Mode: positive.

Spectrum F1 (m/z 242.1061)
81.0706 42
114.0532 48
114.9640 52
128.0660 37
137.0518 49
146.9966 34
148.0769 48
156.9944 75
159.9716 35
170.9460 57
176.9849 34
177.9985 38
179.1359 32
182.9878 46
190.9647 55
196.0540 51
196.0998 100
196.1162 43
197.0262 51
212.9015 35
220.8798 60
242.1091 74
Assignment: Mass differences fit CH2O2 to 196.0998. Low-mass fragments fit 81.0706 C6H9+. RT = 3.7 min

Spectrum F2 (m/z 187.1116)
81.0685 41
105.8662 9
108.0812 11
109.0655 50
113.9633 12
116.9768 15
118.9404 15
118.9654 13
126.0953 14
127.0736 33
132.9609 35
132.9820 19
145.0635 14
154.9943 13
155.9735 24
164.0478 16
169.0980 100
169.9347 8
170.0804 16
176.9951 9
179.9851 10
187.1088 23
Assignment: Mass differences fit C3H6 to 145.0635. RT = 3.8 min

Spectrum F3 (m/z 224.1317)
79.0584 9
85.0281 10 C4H5O2+
91.0534 71 C7H7+
93.0687 60 C7H9+
93.1226 18
102.0452 18
117.0166 10
118.0688 9
119.0840 11 C9H11+
120.0616 10
121.0661 94 C8H9O+
135.0430 11 C8H7O2+ loss of C4H11NO
135.1160 11 C10H15+ loss of C2H3NO3
136.0697 9
137.0016 12
165.0564 100 C9H9O3+ loss of C3H9N
165.0945 9
170.0665 12
178.1272 12
195.1249 10
202.9862 9
205.1336 10
Assignment: Best ion formula, uncertain: C12H18NO3+. (p = 0.70). RT = 3.9 min

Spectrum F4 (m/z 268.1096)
119.0346 7
136.0619 100 C5H6N5+ protonated adenine
136.0831 4
137.0493 3
137.0636 15
144.9629 2
167.0504 2
199.0296 2
228.1046 3
268.1058 11 C10H14N5O4+ precursor
Assignment: Likely Adenosine, Nc1ncnc2c1ncn2C1OC(CO)C(O)C1O (C10H13N5O4, [M+H]+). (p = 0.72). RT = 4.3 min.
Candidates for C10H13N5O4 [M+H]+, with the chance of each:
Adenosine, Nc1ncnc2c1ncn2C1OC(CO)C(O)C1O, p=0.72
not listed, p=0.28

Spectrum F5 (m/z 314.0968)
97.0297 27 C5H5O2+
108.0420 3
119.0356 7
136.0621 100
136.0848 3
137.0458 6 C5H5N4O+
137.0579 3
137.0733 5
148.0614 3
161.0261 4 C6H9O3S+
164.0578 8 C6H6N5O+
178.0736 9 C7H8N5O+
179.0375 4
179.0683 2
179.0937 3
181.0629 2
210.0698 2
248.1138 3
250.0910 5 C10H12N5O3+ loss of CH4OS
296.0844 2
298.0712 3
314.0925 18 C11H16N5O4S+ precursor
Assignment: Tentatively 5'-Deoxy-5'-(methylsulfinyl)adenosine, C[S+]([O-])CC1OC(n2cnc3c(N)ncnc32)C(O)C1O (C11H15N5O4S, [M+H]+). (p = 0.68). RT = 4.4 min.
Candidates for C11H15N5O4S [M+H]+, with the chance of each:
5'-Deoxy-5'-(methylsulfinyl)adenosine, C[S+]([O-])CC1OC(n2cnc3c(N)ncnc32)C(O)C1O, p=0.68
not listed, p=0.32

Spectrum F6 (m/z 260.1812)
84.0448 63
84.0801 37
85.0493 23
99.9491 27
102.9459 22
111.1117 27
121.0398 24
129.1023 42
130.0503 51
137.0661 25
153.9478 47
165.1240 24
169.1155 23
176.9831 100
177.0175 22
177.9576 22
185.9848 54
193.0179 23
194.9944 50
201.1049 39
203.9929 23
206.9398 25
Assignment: Mass differences fit C3H9N to 201.1049, C3H9NO2 to 169.1155. Low-mass fragments fit 84.0801 C5H10N+. RT = 4.5 min

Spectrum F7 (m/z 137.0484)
90.0476 4
91.0469 4
92.0238 4 C4H2N3+ loss of CH3NO
92.0590 3
94.0401 8 C4H4N3+ loss of HNCO
105.0377 2
107.0508 4
108.0589 3
110.0357 34 C4H4N3O+ loss of HCN
110.0620 3
111.0633 2
111.9637 2
119.0356 56 C5H3N4+ loss of H2O
119.0556 3
120.0482 4
121.0735 4
129.0536 4
129.8426 1
137.0461 100 C5H5N4O+ precursor
Assignment: Likely formula C5H4N4O ([M+H]+, ion C5H5N4O+). A better scan would help confirm this. (p = 0.93). RT = 4.6 min.
Candidates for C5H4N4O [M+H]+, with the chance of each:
Allopurinol, Oc1ncnc2n[nH]cc12, p=0.20
1-hydroxypurine, On1cnc2ncnc-2c1, p=0.16
1-hydroxypyrazolo[3,4-d]pyrimidine, On1ncc2cncnc21, p=0.11
9-hydroxypurine, On1cnc2cncnc21, p=0.09
3-hydroxypurine, On1cncc2ncnc1-2, p=0.04
not listed, p=0.40

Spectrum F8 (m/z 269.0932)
93.0118 2
94.0397 6 C4H4N3+
94.0675 3
119.0336 4
128.0496 3
136.0623 33 C4H10NO4+
137.0461 100 C5H5N4O+ (*n1cnc2c(=O)nc[nH]c21)
137.0643 13
137.0881 3
138.0489 6
222.1580 2
Assignment: Likely Inosine, O=c1nc[nH]c2c1ncn2C1OC(CO)C(O)C1O (C10H12N4O5, [M+H]+). Likely class: Purine nucleosides. (p = 0.86). RT = 4.6 min.
Candidates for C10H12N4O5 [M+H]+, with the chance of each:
Inosine, O=c1nc[nH]c2c1ncn2C1OC(CO)C(O)C1O, p=0.86
not listed, p=0.14
